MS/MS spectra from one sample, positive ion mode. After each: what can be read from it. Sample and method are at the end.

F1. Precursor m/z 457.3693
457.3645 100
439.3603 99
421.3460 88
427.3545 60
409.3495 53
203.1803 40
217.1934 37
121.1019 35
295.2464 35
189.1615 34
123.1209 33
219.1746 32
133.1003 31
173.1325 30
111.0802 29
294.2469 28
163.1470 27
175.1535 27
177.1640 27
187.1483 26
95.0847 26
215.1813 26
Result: Precursor loses H2O to 439.3603. Fragments with one fitting formula: 173.1325 C13H17+, 121.1019 C9H13+, 111.0802 C7H11O+. It comes off at 5.3 min.

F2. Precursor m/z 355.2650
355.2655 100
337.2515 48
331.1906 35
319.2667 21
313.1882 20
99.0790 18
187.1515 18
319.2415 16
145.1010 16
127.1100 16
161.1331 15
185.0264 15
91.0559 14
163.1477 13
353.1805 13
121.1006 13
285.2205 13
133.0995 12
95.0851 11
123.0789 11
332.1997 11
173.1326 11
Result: Tentative composition C24H35O2+. A better scan would help confirm this. It comes off at 5.4 min.

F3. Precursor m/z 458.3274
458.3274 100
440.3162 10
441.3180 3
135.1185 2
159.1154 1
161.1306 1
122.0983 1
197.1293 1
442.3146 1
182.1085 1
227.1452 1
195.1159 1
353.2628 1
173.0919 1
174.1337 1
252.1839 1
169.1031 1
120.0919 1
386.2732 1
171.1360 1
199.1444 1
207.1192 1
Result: Precursor loses H2O to 440.3162. Composition C28H44NO4+; not identified further. It comes off at 5.4 min.

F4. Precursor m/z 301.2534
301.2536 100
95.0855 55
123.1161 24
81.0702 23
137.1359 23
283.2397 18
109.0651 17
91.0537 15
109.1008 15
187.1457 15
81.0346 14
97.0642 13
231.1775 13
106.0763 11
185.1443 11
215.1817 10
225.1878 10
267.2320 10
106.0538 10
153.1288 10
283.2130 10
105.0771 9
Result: Tentative composition C21H33O+. It comes off at 5.4 min.

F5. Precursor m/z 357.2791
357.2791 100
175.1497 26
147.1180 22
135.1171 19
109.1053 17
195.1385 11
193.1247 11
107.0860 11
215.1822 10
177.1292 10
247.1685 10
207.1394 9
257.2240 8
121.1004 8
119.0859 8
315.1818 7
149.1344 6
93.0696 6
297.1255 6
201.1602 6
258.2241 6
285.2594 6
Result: Composition C24H37O2+; not identified further. It comes off at 5.2 min.

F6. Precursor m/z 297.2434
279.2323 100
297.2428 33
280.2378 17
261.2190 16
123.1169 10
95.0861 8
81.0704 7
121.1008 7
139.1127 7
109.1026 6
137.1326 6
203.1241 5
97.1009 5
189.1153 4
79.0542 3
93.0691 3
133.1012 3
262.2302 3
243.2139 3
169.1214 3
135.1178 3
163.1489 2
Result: Precursor loses H2O to 279.2323. Ion C18H33O3+, likely [M+H]+ of C18H32O3; structure open. It comes off at 5.2 min.

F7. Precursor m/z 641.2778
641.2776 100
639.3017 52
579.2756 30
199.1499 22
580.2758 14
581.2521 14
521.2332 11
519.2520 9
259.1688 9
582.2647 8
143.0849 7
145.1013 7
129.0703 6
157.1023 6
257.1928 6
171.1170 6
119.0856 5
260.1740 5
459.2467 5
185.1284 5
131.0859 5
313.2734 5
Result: Tentative composition C29H46NaO14+. A better scan would help confirm this. It comes off at 5.2 min.

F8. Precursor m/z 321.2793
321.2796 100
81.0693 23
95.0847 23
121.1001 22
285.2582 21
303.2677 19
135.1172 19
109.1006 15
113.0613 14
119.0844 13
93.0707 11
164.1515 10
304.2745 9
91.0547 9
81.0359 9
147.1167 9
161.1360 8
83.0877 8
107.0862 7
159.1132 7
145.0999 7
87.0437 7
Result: Precursor loses 2 H2O to 285.2582. Composition C21H37O2+; not identified further. It comes off at 5.3 min.

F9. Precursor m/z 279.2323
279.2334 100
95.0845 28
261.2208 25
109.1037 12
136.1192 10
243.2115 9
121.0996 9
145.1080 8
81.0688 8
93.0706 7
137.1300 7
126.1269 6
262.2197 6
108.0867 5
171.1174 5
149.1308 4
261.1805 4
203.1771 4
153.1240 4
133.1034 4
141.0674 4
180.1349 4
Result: Precursor loses H2O to 261.2208, 2 H2O to 243.2115. Composition C18H31O2+; not identified further. It comes off at 5.2 min.

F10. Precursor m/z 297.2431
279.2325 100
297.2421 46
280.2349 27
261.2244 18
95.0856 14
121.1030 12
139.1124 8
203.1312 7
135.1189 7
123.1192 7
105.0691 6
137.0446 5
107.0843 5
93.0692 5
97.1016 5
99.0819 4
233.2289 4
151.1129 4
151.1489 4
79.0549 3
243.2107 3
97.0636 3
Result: Precursor loses H2O to 279.2325. Ion C18H33O3+, likely [M+H]+ of C18H32O3; structure open. A better scan would help confirm this. It comes off at 5.2 min.

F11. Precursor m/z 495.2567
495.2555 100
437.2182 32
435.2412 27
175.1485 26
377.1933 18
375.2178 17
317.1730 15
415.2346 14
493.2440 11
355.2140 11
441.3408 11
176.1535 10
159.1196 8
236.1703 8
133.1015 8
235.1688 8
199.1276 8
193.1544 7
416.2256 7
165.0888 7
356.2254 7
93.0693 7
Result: Tentative composition C24H40NaO9+. It comes off at 5.3 min.

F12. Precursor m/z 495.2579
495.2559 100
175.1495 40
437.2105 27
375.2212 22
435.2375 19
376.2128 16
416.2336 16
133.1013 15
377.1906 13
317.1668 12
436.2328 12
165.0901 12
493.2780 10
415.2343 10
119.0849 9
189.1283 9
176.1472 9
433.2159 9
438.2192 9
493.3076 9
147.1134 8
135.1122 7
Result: Precursor loses C2H4O2 to 435.2375. Tentative composition C24H40NaO9+. A better scan would help confirm this. It comes off at 5.3 min.

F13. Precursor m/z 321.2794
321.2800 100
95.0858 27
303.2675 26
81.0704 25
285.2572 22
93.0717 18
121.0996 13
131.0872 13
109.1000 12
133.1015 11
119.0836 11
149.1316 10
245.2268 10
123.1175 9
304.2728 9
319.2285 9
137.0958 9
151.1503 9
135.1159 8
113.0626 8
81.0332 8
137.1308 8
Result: Composition C21H37O2+; not identified further. A better scan would help confirm this. It comes off at 5.3 min.

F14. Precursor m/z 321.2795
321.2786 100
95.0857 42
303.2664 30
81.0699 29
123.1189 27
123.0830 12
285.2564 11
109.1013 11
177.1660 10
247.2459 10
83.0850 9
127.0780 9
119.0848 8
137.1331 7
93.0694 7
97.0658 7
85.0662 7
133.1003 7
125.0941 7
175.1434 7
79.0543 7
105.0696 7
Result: Composition C21H37O2+; not identified further. It comes off at 5.2 min.

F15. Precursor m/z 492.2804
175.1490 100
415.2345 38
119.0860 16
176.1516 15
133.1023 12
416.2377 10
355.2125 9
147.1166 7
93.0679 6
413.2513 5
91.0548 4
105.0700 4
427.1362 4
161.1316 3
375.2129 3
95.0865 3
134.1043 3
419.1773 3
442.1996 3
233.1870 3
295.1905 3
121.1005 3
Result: Ion C23H42NO10+, likely [M+NH4]+ of C23H38O10; structure open. Class: Carboxylic acids and derivatives. It comes off at 5.4 min.
Ranked candidates for C23H38O10 [M+NH4]+: 9% (4,6,7,9-tetraacetyloxy-5-propyldecan-2-yl) acetate, CCCC(C(CC(C)OC(C)=O)OC(C)=O)C(OC(C)=O)C(CC(C)OC(C)=O)OC(C)=O; 5% CCCC(CC(CC(CC(CC(C)OC(C)=O)OC(C)=O)OC(C)=O)OC(C)=O)OC(C)=O (in silico); 86% not listed

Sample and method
Organism: Homo sapiens
Instrument: maXis impact HD
Preparation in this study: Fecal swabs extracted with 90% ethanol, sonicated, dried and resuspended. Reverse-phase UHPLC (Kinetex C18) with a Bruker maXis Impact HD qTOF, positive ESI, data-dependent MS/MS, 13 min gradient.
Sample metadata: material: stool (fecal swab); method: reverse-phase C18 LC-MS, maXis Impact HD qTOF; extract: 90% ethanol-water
Data set: American Gut Phase 1 - Metabolomics
